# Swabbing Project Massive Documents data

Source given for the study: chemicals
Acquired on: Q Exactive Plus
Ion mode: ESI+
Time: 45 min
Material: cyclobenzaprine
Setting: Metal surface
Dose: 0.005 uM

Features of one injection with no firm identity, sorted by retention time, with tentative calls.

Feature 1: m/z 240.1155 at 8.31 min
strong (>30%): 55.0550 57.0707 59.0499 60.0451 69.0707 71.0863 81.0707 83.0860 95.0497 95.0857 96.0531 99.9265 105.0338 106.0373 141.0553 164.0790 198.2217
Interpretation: Tentative composition C13H19ClNO+. This scan alone may not settle the call.
Peak assignments: 105.0338 C7H5O+; 95.0857 C7H11+; 95.0497 C6H7O+; 83.0860 C6H11+; 81.0707 C6H9+; 71.0863 C5H11+; 69.0707 C5H9+; 60.0451 C2H6NO+; 59.0499 C3H7O+; 57.0707 C4H9+; 55.0550 C4H7+

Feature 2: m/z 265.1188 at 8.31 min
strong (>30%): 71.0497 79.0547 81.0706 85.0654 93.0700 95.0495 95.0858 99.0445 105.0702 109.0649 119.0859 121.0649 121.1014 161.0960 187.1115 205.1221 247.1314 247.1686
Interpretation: [M+H]+ of C13H16N2O4, probably Phenylacetylglutamine, NC(=O)CCC(NC(=O)Cc1ccccc1)C(=O)O. Likely class: Carboxylic acids and derivatives. This scan alone may not settle the call.
Candidates for C13H16N2O4 [M+H]+, with the chance of each: Phenylacetylglutamine, NC(=O)CCC(NC(=O)Cc1ccccc1)C(=O)O 0.75; other 0.25
Peak assignments: 161.0960 C11H13O+; 121.1014 C9H13+; 121.0649 C8H9O+ (*C(=O)Cc1ccccc1); 119.0859 C9H11+; 109.0649 C7H9O+; 105.0702 C8H9+; 99.0445 C5H7O2+; 95.0858 C7H11+; 95.0495 C6H7O+; 93.0700 C7H9+ (*Cc1ccccc1); 85.0654 C5H9O+; 81.0706 C6H9+; 79.0547 C6H7+ (*c1ccccc1); 71.0497 C4H7O+

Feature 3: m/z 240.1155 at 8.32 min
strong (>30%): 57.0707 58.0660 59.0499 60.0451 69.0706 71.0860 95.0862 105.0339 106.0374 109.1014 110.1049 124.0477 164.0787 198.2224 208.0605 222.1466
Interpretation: Tentative composition C13H19ClNO+. This scan alone may not settle the call.
Peak assignments: 109.1014 C8H13+; 105.0339 C7H5O+; 95.0862 C7H11+; 71.0860 C5H11+; 69.0706 C5H9+; 60.0451 C2H6NO+; 59.0499 C3H7O+; 58.0660 C3H8N+; 57.0707 C4H9+

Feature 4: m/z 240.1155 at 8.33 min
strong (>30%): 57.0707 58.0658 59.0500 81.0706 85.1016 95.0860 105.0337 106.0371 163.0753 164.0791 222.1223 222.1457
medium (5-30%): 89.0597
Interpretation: Tentative composition C13H19ClNO+. This scan alone may not settle the call.
Peak assignments: 105.0337 C7H5O+; 95.0860 C7H11+; 85.1016 C6H13+; 81.0706 C6H9+; 59.0500 C3H7O+; 58.0658 C3H8N+; 57.0707 C4H9+

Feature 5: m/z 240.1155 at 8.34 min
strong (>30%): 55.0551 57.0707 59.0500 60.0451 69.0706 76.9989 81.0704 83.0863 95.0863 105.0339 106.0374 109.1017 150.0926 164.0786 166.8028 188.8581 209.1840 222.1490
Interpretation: Tentative composition C13H19ClNO+. This scan alone may not settle the call.
Peak assignments: 150.0926 C9H12NO+; 109.1017 C8H13+; 105.0339 C7H5O+; 95.0863 C7H11+; 83.0863 C6H11+; 81.0704 C6H9+; 69.0706 C5H9+; 60.0451 C2H6NO+; 59.0500 C3H7O+; 57.0707 C4H9+; 55.0551 C4H7+

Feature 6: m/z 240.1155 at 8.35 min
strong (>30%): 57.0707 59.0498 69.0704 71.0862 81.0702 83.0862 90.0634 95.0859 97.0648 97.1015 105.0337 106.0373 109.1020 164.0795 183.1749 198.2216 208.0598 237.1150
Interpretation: Tentative composition C13H19ClNO+. This scan alone may not settle the call.
Peak assignments: 109.1020 C8H13+; 105.0337 C7H5O+; 97.1015 C7H13+; 97.0648 C6H9O+; 95.0859 C7H11+; 83.0862 C6H11+; 81.0702 C6H9+; 71.0862 C5H11+; 69.0704 C5H9+; 59.0498 C3H7O+; 57.0707 C4H9+

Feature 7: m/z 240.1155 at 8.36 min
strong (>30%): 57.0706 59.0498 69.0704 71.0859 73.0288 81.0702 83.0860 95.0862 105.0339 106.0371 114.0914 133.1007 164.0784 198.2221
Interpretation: Ion C13H19ClNO+, likely [M+H]+ of C13H18ClNO; structure open.
Candidates for C13H18ClNO [M+H]+, with the chance of each: N-(6-chlorohexyl)benzamide, O=C(NCCCCCCCl)c1ccccc1 0.10; other 0.90
Peak assignments: 133.1007 C10H13+; 114.0914 C6H12NO+; 105.0339 C7H5O+; 95.0862 C7H11+; 83.0860 C6H11+; 81.0702 C6H9+; 71.0859 C5H11+; 69.0704 C5H9+; 59.0498 C3H7O+; 57.0706 C4H9+

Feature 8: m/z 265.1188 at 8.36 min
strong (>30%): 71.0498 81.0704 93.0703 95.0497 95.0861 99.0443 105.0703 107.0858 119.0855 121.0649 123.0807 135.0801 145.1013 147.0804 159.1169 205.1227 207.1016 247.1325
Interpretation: Tentative composition C13H17N2O4+. This scan alone may not settle the call.
Candidates for C13H16N2O4 [M+H]+, with the chance of each: Phenylacetylglutamine, NC(=O)CCC(NC(=O)Cc1ccccc1)C(=O)O 0.17; other 0.83
Peak assignments: 207.1016 C12H15O3+; 159.1169 C12H15+; 147.0804 C10H11O+; 145.1013 C11H13+; 123.0807 C8H11O+; 121.0649 C8H9O+; 119.0855 C9H11+; 107.0858 C8H11+; 105.0703 C8H9+; 99.0443 C5H7O2+; 95.0861 C7H11+; 95.0497 C6H7O+; 93.0703 C7H9+; 81.0704 C6H9+; 71.0498 C4H7O+

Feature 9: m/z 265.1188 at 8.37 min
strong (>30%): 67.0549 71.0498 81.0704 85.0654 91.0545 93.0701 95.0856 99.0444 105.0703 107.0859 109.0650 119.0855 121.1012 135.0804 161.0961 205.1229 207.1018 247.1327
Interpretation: [M+H]+ of C13H16N2O4, probably Phenylacetylglutamine, NC(=O)CCC(NC(=O)Cc1ccccc1)C(=O)O. Likely class: Carboxylic acids and derivatives. This scan alone may not settle the call.
Candidates for C13H16N2O4 [M+H]+, with the chance of each: Phenylacetylglutamine, NC(=O)CCC(NC(=O)Cc1ccccc1)C(=O)O 0.75; other 0.25
Peak assignments: 207.1018 C12H15O3+; 161.0961 C11H13O+; 121.1012 C9H13+; 119.0855 C9H11+; 109.0650 C7H9O+; 107.0859 C8H11+; 105.0703 C8H9+; 99.0444 C5H7O2+; 95.0856 C7H11+; 93.0701 C7H9+ (*Cc1ccccc1); 91.0545 C7H7+ benzyl/tropylium; 85.0654 C5H9O+; 81.0704 C6H9+; 71.0498 C4H7O+; 67.0549 C5H7+

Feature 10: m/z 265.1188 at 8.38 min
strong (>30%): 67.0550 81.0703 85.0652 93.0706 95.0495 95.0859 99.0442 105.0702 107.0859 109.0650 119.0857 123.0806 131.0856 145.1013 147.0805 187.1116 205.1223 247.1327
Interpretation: [M+H]+ of C13H16N2O4, probably Phenylacetylglutamine, NC(=O)CCC(NC(=O)Cc1ccccc1)C(=O)O. Likely class: Carboxylic acids and derivatives. This scan alone may not settle the call.
Candidates for C13H16N2O4 [M+H]+, with the chance of each: Phenylacetylglutamine, NC(=O)CCC(NC(=O)Cc1ccccc1)C(=O)O 0.75; other 0.25
Peak assignments: 147.0805 C10H11O+; 145.1013 C11H13+; 131.0856 C10H11+; 123.0806 C8H11O+; 119.0857 C9H11+; 109.0650 C7H9O+; 107.0859 C8H11+; 105.0702 C8H9+; 99.0442 C5H7O2+; 95.0859 C7H11+; 95.0495 C6H7O+; 93.0706 C7H9+ (*Cc1ccccc1); 85.0652 C5H9O+; 81.0703 C6H9+; 67.0550 C5H7+

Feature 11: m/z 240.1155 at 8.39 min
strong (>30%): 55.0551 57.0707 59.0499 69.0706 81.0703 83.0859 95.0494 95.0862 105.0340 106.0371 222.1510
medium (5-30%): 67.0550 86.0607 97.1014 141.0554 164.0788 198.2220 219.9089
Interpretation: Tentative composition C13H19ClNO+. This scan alone may not settle the call.
Peak assignments: 105.0340 C7H5O+; 97.1014 C7H13+; 95.0862 C7H11+; 95.0494 C6H7O+; 86.0607 C4H8NO+; 83.0859 C6H11+; 81.0703 C6H9+; 69.0706 C5H9+; 67.0550 C5H7+; 59.0499 C3H7O+; 57.0707 C4H9+; 55.0551 C4H7+

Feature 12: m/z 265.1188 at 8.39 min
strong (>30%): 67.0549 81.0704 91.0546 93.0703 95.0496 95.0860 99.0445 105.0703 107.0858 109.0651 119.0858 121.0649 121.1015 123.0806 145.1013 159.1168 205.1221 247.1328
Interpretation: Ion formula C13H17N2O4+; adduct and structure open. Likely class: Carboxylic acids and derivatives. This scan alone may not settle the call.
Peak assignments: 159.1168 C12H15+; 145.1013 C11H13+; 123.0806 C8H11O+; 121.1015 C9H13+; 121.0649 C8H9O+; 119.0858 C9H11+; 109.0651 C7H9O+; 107.0858 C8H11+; 105.0703 C8H9+; 99.0445 C5H7O2+; 95.0860 C7H11+; 95.0496 C6H7O+; 93.0703 C7H9+; 91.0546 C7H7+; 81.0704 C6H9+; 67.0549 C5H7+

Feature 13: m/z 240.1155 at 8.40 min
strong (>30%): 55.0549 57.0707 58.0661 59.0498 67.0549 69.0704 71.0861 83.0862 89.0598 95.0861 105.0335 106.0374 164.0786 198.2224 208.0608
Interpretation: Tentative composition C13H19ClNO+. This scan alone may not settle the call.
Peak assignments: 105.0335 C7H5O+; 95.0861 C7H11+; 83.0862 C6H11+; 71.0861 C5H11+; 69.0704 C5H9+; 67.0549 C5H7+; 59.0498 C3H7O+; 58.0661 C3H8N+; 57.0707 C4H9+; 55.0549 C4H7+

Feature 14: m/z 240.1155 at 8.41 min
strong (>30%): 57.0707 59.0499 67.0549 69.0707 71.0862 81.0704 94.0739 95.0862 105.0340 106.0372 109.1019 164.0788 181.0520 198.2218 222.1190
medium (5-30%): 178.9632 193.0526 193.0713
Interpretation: Tentative composition C13H19ClNO+. This scan alone may not settle the call.
Peak assignments: 109.1019 C8H13+; 105.0340 C7H5O+; 95.0862 C7H11+; 81.0704 C6H9+; 71.0862 C5H11+; 69.0707 C5H9+; 67.0549 C5H7+; 59.0499 C3H7O+; 57.0707 C4H9+

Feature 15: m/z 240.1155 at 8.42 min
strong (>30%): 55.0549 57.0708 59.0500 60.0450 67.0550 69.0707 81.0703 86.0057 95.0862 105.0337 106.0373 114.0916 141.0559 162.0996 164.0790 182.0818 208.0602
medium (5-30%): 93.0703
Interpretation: Tentative composition C13H19ClNO+. This scan alone may not settle the call.
Peak assignments: 114.0916 C6H12NO+; 105.0337 C7H5O+; 95.0862 C7H11+; 93.0703 C7H9+; 81.0703 C6H9+; 69.0707 C5H9+; 67.0550 C5H7+; 60.0450 C2H6NO+; 59.0500 C3H7O+; 57.0708 C4H9+; 55.0549 C4H7+

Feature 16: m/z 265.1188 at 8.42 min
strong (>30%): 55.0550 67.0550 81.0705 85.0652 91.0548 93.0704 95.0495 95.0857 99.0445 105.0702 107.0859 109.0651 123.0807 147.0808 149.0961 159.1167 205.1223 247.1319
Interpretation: [M+H]+ of C13H16N2O4, probably Phenylacetylglutamine, NC(=O)CCC(NC(=O)Cc1ccccc1)C(=O)O. Likely class: Carboxylic acids and derivatives. This scan alone may not settle the call.
Candidates for C13H16N2O4 [M+H]+, with the chance of each: Phenylacetylglutamine, NC(=O)CCC(NC(=O)Cc1ccccc1)C(=O)O 0.75; other 0.25
Peak assignments: 159.1167 C12H15+; 149.0961 C10H13O+; 147.0808 C10H11O+; 123.0807 C8H11O+; 109.0651 C7H9O+; 107.0859 C8H11+; 105.0702 C8H9+; 99.0445 C5H7O2+; 95.0857 C7H11+; 95.0495 C6H7O+; 93.0704 C7H9+ (*Cc1ccccc1); 91.0548 C7H7+ benzyl/tropylium; 85.0652 C5H9O+; 81.0705 C6H9+; 67.0550 C5H7+; 55.0550 C4H7+

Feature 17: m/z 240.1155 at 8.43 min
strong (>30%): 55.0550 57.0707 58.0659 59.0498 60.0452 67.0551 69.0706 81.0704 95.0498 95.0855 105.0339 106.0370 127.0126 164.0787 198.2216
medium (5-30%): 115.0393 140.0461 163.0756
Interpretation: Tentative composition C13H19ClNO+. This scan alone may not settle the call.
Peak assignments: 105.0339 C7H5O+; 95.0855 C7H11+; 95.0498 C6H7O+; 81.0704 C6H9+; 69.0706 C5H9+; 67.0551 C5H7+; 60.0452 C2H6NO+; 59.0498 C3H7O+; 58.0659 C3H8N+; 57.0707 C4H9+; 55.0550 C4H7+

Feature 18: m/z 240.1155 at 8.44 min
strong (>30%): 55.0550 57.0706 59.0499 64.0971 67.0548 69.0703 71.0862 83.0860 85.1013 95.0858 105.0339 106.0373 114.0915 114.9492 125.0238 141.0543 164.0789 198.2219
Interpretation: Tentative composition C13H19ClNO+. This scan alone may not settle the call.
Peak assignments: 114.0915 C6H12NO+; 105.0339 C7H5O+; 95.0858 C7H11+; 85.1013 C6H13+; 83.0860 C6H11+; 71.0862 C5H11+; 69.0703 C5H9+; 67.0548 C5H7+; 59.0499 C3H7O+; 57.0706 C4H9+; 55.0550 C4H7+

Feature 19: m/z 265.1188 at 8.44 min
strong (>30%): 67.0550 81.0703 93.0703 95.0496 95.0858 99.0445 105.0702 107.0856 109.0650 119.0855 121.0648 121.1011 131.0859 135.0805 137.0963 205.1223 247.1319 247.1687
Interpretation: [M+H]+ of C13H16N2O4, probably Phenylacetylglutamine, NC(=O)CCC(NC(=O)Cc1ccccc1)C(=O)O. Likely class: Carboxylic acids and derivatives. This scan alone may not settle the call.
Candidates for C13H16N2O4 [M+H]+, with the chance of each: Phenylacetylglutamine, NC(=O)CCC(NC(=O)Cc1ccccc1)C(=O)O 0.75; other 0.25
Peak assignments: 137.0963 C9H13O+; 131.0859 C10H11+; 121.1011 C9H13+; 121.0648 C8H9O+ (*C(=O)Cc1ccccc1); 119.0855 C9H11+; 109.0650 C7H9O+; 107.0856 C8H11+; 105.0702 C8H9+; 99.0445 C5H7O2+; 95.0858 C7H11+; 95.0496 C6H7O+; 93.0703 C7H9+ (*Cc1ccccc1); 81.0703 C6H9+; 67.0550 C5H7+

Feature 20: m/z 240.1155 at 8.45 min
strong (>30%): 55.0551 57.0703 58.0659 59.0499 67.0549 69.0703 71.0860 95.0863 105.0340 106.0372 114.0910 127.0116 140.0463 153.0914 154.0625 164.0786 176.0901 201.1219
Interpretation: Tentative composition C13H19ClNO+. This scan alone may not settle the call.

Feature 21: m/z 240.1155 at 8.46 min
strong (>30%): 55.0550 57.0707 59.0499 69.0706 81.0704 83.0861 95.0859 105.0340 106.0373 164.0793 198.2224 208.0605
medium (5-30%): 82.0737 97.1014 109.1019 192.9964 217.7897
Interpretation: Tentative composition C13H19ClNO+. This scan alone may not settle the call.
Peak assignments: 109.1019 C8H13+; 105.0340 C7H5O+; 97.1014 C7H13+; 95.0859 C7H11+; 83.0861 C6H11+; 81.0704 C6H9+; 69.0706 C5H9+; 59.0499 C3H7O+; 57.0707 C4H9+; 55.0550 C4H7+

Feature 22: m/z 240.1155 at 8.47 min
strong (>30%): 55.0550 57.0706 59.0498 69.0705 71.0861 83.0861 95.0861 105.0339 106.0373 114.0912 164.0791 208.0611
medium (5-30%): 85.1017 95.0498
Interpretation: Tentative composition C13H19ClNO+. This scan alone may not settle the call.
Peak assignments: 114.0912 C6H12NO+; 105.0339 C7H5O+; 95.0861 C7H11+; 95.0498 C6H7O+; 85.1017 C6H13+; 83.0861 C6H11+; 71.0861 C5H11+; 69.0705 C5H9+; 59.0498 C3H7O+; 57.0706 C4H9+; 55.0550 C4H7+

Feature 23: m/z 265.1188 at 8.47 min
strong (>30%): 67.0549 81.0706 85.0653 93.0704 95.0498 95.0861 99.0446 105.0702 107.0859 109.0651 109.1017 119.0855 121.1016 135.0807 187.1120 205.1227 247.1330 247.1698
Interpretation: [M+H]+ of C13H16N2O4, probably Phenylacetylglutamine, NC(=O)CCC(NC(=O)Cc1ccccc1)C(=O)O. Likely class: Carboxylic acids and derivatives. This scan alone may not settle the call.
Candidates for C13H16N2O4 [M+H]+, with the chance of each: Phenylacetylglutamine, NC(=O)CCC(NC(=O)Cc1ccccc1)C(=O)O 0.75; other 0.25
Peak assignments: 121.1016 C9H13+; 119.0855 C9H11+; 109.1017 C8H13+; 109.0651 C7H9O+; 107.0859 C8H11+; 105.0702 C8H9+; 99.0446 C5H7O2+; 95.0861 C7H11+; 95.0498 C6H7O+; 93.0704 C7H9+ (*Cc1ccccc1); 85.0653 C5H9O+; 81.0706 C6H9+; 67.0549 C5H7+

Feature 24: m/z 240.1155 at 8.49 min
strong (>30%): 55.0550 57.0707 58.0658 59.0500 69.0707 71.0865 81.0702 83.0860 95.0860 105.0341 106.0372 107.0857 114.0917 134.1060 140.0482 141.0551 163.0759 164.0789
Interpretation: Ion C13H19ClNO+, likely [M+H]+ of C13H18ClNO; structure open.
Candidates for C13H18ClNO [M+H]+, with the chance of each: N-(6-chlorohexyl)benzamide, O=C(NCCCCCCCl)c1ccccc1 0.10; other 0.90
Peak assignments: 114.0917 C6H12NO+; 107.0857 C8H11+; 105.0341 C7H5O+; 95.0860 C7H11+; 83.0860 C6H11+; 81.0702 C6H9+; 71.0865 C5H11+; 69.0707 C5H9+; 59.0500 C3H7O+; 58.0658 C3H8N+; 57.0707 C4H9+; 55.0550 C4H7+

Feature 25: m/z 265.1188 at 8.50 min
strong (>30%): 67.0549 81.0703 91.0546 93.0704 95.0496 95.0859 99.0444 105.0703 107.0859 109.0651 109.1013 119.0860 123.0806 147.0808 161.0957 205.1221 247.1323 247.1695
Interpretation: [M+H]+ of C13H16N2O4, probably Phenylacetylglutamine, NC(=O)CCC(NC(=O)Cc1ccccc1)C(=O)O. Likely class: Carboxylic acids and derivatives. This scan alone may not settle the call.
Candidates for C13H16N2O4 [M+H]+, with the chance of each: Phenylacetylglutamine, NC(=O)CCC(NC(=O)Cc1ccccc1)C(=O)O 0.75; other 0.25
Peak assignments: 161.0957 C11H13O+; 147.0808 C10H11O+; 123.0806 C8H11O+; 119.0860 C9H11+; 109.1013 C8H13+; 109.0651 C7H9O+; 107.0859 C8H11+; 105.0703 C8H9+; 99.0444 C5H7O2+; 95.0859 C7H11+; 95.0496 C6H7O+; 93.0704 C7H9+ (*Cc1ccccc1); 91.0546 C7H7+ benzyl/tropylium; 81.0703 C6H9+; 67.0549 C5H7+
